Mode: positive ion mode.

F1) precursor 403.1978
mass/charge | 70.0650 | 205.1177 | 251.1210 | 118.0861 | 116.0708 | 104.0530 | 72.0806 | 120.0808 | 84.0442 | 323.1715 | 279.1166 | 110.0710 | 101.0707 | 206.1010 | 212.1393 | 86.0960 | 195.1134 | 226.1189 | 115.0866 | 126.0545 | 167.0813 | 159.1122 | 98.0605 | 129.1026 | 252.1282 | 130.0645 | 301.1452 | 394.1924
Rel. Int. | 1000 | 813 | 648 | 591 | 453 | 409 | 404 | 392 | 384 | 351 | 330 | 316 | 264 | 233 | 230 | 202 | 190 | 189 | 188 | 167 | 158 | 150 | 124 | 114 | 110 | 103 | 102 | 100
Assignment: Fragments with one fitting formula: 167.0813 C8H11N2O2+, 159.1122 C7H15N2O2+, 130.0645 C9H8N+, 129.1026 C6H13N2O+, 126.0545 C6H8NO2+, 118.0861 C5H12NO2+, 116.0708 C5H10NO2+, 115.0866 C5H11N2O+, 110.0710 C5H8N3+, 101.0707 C4H9N2O+, 98.0605 C5H8NO+, 86.0960 C5H12N+, 84.0442 C4H6NO+, 72.0806 C4H10N+, 70.0650 C4H8N+. Commonly read as 110.0710 (histidine immonium), 86.0960 (leucine or isoleucine immonium), 84.0442 (glutamate or glutamine fragment), though other structures fit. It comes off at 281 s.

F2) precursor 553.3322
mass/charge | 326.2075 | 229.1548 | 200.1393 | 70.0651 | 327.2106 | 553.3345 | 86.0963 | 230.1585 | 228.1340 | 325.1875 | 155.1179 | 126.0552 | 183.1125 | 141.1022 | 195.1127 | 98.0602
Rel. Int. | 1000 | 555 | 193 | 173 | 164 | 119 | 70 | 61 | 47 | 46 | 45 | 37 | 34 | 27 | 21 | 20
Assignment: Tentatively CCC(C)C(NC(=O)C(N)CC(N)=O)C(=O)N1CCCC1C(=O)N1CCCC1C(=O)NC(CC(C)C)C(=O)O or a related isomer (C26H44N6O7, [M+H]+). It comes off at 283 s.
Candidates for C26H44N6O7 [M+H]+, with the chance of each: CCC(C)C(NC(=O)C(N)CC(N)=O)C(=O)N1CCCC1C(=O)N1CCCC1C(=O)NC(CC(C)C)C(=O)O (30%); CCC(C)C(NC(=O)C1CCCN1C(=O)C1CCCN1C(=O)C(NC(=O)C(N)CC(N)=O)C(C)CC)C(=O)O (in silico) (10%); other (60%)
Peak assignments: 70.0651 C4H8N+; 86.0963 C5H12N+; 155.1179 C8H15N2O+; 200.1393 C9H18N3O2+; 228.1340 C10H18N3O3+; 326.2075 C16H28N3O4+; 553.3345 precursor

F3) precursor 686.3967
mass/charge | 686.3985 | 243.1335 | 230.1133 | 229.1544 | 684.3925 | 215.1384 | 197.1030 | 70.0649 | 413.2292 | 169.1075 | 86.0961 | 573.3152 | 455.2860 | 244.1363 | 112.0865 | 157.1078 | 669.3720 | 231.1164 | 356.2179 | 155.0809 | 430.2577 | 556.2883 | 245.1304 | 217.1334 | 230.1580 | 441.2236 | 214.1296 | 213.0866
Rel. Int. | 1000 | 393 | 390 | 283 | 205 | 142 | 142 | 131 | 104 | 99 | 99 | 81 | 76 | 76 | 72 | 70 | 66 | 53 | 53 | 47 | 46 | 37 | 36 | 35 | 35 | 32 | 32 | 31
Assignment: Likely formula C33H51N9O7 ([M+H]+, ion C33H52N9O7+). It comes off at 285 s.
Candidates for C33H51N9O7 [M+H]+, with the chance of each: CCC(C)C(NC(=O)C1CCCN1C(=O)C(Cc1ccccc1)NC(=O)C1CCCN1C(=O)CNC(=O)C(N)CCCNC(=N)N)C(=O)O (47%); other (53%)
Peak assignments: 70.0649 C4H8N+; 86.0961 C5H12N+; 112.0865 C5H10N3+; 155.0809 C7H11N2O2+; 157.1078 C6H13N4O+; 169.1075 C7H13N4O+; 197.1030 C8H13N4O2+; 213.0866 C9H13N2O4+; 214.1296 C8H16N5O2+; 215.1384 C10H19N2O3+; 217.1334 C13H17N2O+; 230.1133 C9H16N3O4+; 243.1335 C11H19N2O4+; 413.2292 C21H29N6O3+; 441.2236 C22H29N6O4+; 669.3720 C33H49N8O7+ loss of NH3

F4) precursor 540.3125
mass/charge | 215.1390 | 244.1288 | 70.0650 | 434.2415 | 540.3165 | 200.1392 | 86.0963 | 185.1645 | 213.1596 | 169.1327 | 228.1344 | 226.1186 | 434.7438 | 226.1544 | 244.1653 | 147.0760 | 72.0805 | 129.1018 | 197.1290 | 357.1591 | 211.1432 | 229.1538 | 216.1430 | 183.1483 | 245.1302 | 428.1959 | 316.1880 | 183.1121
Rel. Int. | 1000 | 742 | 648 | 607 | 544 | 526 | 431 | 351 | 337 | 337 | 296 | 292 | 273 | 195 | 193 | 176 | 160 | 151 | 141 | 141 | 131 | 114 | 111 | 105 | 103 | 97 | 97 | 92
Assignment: Fragments with one fitting formula: 147.0760 C5H11N2O3+, 129.1018 C6H13N2O+, 86.0963 C5H12N+, 72.0805 C4H10N+, 70.0650 C4H8N+. Commonly read as 86.0963 (leucine or isoleucine immonium), 70.0650 (proline immonium), though other structures fit. It comes off at 285 s.

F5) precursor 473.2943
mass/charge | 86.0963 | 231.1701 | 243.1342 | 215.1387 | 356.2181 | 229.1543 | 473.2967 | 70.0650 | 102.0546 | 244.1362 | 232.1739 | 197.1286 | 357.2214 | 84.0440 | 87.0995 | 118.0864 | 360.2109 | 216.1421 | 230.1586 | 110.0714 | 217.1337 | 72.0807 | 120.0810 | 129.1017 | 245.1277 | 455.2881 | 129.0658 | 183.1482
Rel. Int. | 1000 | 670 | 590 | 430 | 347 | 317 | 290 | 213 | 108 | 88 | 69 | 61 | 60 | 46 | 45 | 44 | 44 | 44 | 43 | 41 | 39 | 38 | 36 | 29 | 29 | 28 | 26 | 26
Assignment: Likely formula C22H40N4O7 ([M+H]+, ion C22H41N4O7+). It comes off at 286 s.
Peak assignments: 70.0650 C4H8N+; 84.0440 C4H6NO+; 86.0963 C5H12N+; 102.0546 C4H8NO2+; 110.0714 C5H8N3+; 118.0864 C5H12NO2+; 197.1286 C10H17N2O2+; 215.1387 C10H19N2O3+; 231.1701 C11H23N2O3+; 243.1342 C11H19N2O4+; 356.2181 C17H30N3O5+ loss of C5H11NO2; 360.2109 C16H30N3O6+ loss of C6H11NO; 473.2967 precursor

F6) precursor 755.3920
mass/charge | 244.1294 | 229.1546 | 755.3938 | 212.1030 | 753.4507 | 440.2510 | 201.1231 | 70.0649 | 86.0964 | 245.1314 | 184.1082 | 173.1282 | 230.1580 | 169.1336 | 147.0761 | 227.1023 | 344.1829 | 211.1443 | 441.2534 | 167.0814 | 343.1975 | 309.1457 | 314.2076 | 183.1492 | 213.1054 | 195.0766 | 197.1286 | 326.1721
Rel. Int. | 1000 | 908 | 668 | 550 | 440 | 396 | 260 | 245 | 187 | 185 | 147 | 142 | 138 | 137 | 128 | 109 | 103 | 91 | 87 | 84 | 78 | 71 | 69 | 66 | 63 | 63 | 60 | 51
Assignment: Likely formula C33H54N8O12 ([M+H]+, ion C33H55N8O12+). This scan alone may not settle the call. It comes off at 288 s.
Peak assignments: 70.0649 C4H8N+; 86.0964 C5H12N+; 147.0761 C5H11N2O3+; 167.0814 C8H11N2O2+; 169.1336 C9H17N2O+; 173.1282 C8H17N2O2+; 184.1082 C8H14N3O2+; 195.0766 C9H11N2O3+; 197.1286 C10H17N2O2+; 201.1231 C9H17N2O3+; 211.1443 C11H19N2O2+; 212.1030 C9H14N3O3+; 227.1023 C10H15N2O4+; 309.1457 C16H17N6O+; 326.1721 C16H20N7O+; 344.1829 C16H22N7O2+; 755.3938 precursor

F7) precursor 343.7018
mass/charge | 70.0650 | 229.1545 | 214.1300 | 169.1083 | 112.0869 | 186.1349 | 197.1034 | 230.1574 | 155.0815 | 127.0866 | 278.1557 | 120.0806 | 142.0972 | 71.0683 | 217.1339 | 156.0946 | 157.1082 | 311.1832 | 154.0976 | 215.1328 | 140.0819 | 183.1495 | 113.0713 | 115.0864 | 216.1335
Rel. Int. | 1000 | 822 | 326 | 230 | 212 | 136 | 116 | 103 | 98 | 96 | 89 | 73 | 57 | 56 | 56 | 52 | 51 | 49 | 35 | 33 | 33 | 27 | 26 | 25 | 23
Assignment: Fragments with one fitting formula: 142.0972 C6H12N3O+, 127.0866 C6H11N2O+, 112.0869 C5H10N3+, 70.0650 C4H8N+. Commonly read as 70.0650 (proline immonium), though other structures fit. It comes off at 289 s.

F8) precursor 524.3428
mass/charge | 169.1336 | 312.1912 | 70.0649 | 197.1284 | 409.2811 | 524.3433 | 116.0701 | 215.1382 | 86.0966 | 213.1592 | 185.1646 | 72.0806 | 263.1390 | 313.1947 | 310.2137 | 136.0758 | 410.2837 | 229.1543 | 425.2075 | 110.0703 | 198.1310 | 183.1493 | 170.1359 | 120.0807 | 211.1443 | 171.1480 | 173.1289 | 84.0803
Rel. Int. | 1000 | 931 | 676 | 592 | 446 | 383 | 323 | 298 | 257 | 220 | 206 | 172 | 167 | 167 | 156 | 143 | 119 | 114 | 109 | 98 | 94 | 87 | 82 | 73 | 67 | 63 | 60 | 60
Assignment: Tentatively CC(C)CC(NC(=O)C(N)C(C)C)C(=O)N1CCCC1C(=O)NC(C(=O)N1CCCC1C(=O)O)C(C)C or a related isomer (C26H45N5O6, [M+H]+). It comes off at 289 s.
Candidates for C26H45N5O6 [M+H]+, with the chance of each: CC(C)CC(NC(=O)C(N)C(C)C)C(=O)N1CCCC1C(=O)NC(C(=O)N1CCCC1C(=O)O)C(C)C (58%); CCC(C)C(NC(=O)C(N)C(C)C)C(=O)N1CCCC1C(=O)NC(C(=O)N1CCCC1C(=O)O)C(C)C (in silico) (3%); other (39%)
Peak assignments: 70.0649 C4H8N+; 72.0806 C4H10N+; 84.0803 C5H10N+; 86.0966 C5H12N+; 110.0703 C5H8N3+; 116.0701 C5H10NO2+; 136.0758 C8H10NO+; 169.1336 C9H17N2O+; 171.1480 C9H19N2O+; 173.1289 C8H17N2O2+; 185.1646 C10H21N2O+; 197.1284 C10H17N2O2+; 211.1443 C11H19N2O2+; 213.1592 C11H21N2O2+; 215.1382 C10H19N2O3+; 263.1390 C14H19N2O3+; 310.2137 C18H30O4+•; 312.1912 C15H26N3O4+; 409.2811 C21H37N4O4+ loss of C5H9NO2; 524.3433 precursor

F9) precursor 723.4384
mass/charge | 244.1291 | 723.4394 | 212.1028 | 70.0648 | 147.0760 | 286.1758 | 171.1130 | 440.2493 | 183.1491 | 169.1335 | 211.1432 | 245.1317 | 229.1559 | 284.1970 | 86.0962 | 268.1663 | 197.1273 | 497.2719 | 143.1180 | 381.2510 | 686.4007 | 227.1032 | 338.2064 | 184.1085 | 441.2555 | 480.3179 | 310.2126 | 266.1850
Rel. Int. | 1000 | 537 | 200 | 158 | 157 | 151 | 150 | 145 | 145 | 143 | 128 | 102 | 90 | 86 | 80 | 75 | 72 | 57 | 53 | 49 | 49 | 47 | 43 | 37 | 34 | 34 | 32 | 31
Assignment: Likely formula C34H58N8O9 ([M+H]+, ion C34H59N8O9+). This scan alone may not settle the call. It comes off at 290 s.
Peak assignments: 70.0648 C4H8N+; 86.0962 C5H12N+; 143.1180 C7H15N2O+; 147.0760 C5H11N2O3+; 169.1335 C9H17N2O+; 171.1130 C8H15N2O2+; 197.1273 C10H17N2O2+; 211.1432 C11H19N2O2+; 212.1028 C9H14N3O3+; 227.1032 C11H11N6+; 284.1970 C14H26N3O3+; 338.2064 C17H28N3O4+; 381.2510 C20H29N8+; 440.2493 C20H34N5O6+; 723.4394 precursor

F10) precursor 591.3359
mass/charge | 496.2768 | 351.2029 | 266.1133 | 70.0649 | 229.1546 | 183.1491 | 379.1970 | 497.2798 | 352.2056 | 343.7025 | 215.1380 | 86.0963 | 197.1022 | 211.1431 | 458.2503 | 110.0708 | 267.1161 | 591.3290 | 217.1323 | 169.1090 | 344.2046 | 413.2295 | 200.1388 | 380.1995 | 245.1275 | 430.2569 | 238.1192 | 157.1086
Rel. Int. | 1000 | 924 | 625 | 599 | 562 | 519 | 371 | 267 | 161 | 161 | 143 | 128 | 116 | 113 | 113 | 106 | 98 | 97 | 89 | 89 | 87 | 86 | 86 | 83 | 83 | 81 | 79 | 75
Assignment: Fragments with one fitting formula: 110.0708 C5H8N3+, 86.0963 C5H12N+, 70.0649 C4H8N+. Commonly read as 70.0649 (proline immonium), though other structures fit. It comes off at 291 s.

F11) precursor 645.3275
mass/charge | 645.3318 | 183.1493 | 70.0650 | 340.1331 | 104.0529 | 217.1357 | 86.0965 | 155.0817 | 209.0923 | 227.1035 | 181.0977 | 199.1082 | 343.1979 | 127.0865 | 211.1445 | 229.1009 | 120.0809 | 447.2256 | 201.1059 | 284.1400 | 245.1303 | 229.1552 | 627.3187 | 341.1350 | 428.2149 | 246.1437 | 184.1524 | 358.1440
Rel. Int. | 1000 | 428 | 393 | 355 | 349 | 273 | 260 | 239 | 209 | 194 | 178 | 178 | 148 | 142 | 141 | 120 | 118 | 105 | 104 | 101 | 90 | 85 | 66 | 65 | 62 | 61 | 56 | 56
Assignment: Neutral losses: H2O to 627.3187. Fragments with one fitting formula: 155.0817 C7H11N2O2+, 127.0865 C6H11N2O+, 86.0965 C5H12N+, 70.0650 C4H8N+. Commonly read as 86.0965 (leucine or isoleucine immonium), 70.0650 (proline immonium), though other structures fit. It comes off at 292 s.

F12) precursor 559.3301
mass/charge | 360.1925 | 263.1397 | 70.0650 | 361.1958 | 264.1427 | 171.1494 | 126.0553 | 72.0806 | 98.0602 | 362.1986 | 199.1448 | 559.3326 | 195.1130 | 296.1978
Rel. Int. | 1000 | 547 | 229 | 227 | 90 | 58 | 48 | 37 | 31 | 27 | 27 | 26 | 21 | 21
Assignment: Likely CC(C)C(N)C(=O)NC(C(=O)N1CCCC1C(=O)N1CCCC1C(=O)NC(Cc1ccccc1)C(=O)O)C(C)C or a close isomer (C29H43N5O6, [M+H]+). What was isolated is the M+1 isotope of that ion. It comes off at 293 s.

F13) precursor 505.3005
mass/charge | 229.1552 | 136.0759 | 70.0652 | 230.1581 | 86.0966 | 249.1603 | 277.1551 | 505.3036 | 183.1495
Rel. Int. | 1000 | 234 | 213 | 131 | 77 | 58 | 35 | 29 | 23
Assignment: Tentatively CCC(C)C(NC(=O)C1CCCN1C(=O)C(NC(=O)C(N)Cc1ccc(O)cc1)C(C)CC)C(=O)O or a related isomer (C26H40N4O6, [M+H]+). It comes off at 293 s.
Peak assignments: 70.0652 C4H8N+; 86.0966 C5H12N+; 136.0759 C8H10NO+; 249.1603 C14H21N2O2+; 505.3036 precursor

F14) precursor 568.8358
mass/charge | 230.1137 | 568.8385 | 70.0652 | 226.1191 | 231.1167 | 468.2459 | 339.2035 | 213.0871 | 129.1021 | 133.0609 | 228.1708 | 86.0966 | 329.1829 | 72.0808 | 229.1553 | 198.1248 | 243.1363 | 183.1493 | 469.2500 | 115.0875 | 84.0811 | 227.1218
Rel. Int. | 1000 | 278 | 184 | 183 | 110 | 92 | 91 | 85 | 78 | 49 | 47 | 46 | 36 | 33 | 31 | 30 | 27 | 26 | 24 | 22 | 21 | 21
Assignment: Fragments with one fitting formula: 129.1021 C6H13N2O+, 70.0652 C4H8N+. Commonly read as 70.0652 (proline immonium), though other structures fit. It comes off at 293 s.

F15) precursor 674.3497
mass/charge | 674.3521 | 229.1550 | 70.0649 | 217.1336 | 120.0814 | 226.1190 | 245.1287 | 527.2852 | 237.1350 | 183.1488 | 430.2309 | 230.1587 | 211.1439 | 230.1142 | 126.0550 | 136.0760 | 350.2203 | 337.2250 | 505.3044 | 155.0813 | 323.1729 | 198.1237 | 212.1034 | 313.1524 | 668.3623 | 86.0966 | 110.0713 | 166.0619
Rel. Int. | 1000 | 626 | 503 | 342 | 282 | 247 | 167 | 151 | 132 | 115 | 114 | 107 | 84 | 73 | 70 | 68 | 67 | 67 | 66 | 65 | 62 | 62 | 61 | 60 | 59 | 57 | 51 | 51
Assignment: Best ion formula, uncertain: C32H48N7O9+. It comes off at 294 s.
Peak assignments: 70.0649 C4H8N+; 86.0966 C5H12N+; 110.0713 C5H8N3+; 126.0550 C6H8NO2+; 136.0760 C8H10NO+; 155.0813 C7H11N2O2+; 198.1237 C9H16N3O2+; 211.1439 C11H19N2O2+; 212.1034 C9H14N3O3+; 217.1336 C13H17N2O+; 226.1190 C10H16N3O3+; 230.1142 C10H12N7+; 237.1350 C11H17N4O2+; 245.1287 C14H17N2O2+; 527.2852 C28H39N4O6+ loss of C4H9N3O3; 674.3521 precursor

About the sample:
Acquired on: impact
Medium: LB
Run type: medium control
Extract: solid-phase extraction
Time: 24 h
Study: Burkholderia trimethoprim LB
Tags: Burkholderia, Trimethoprim
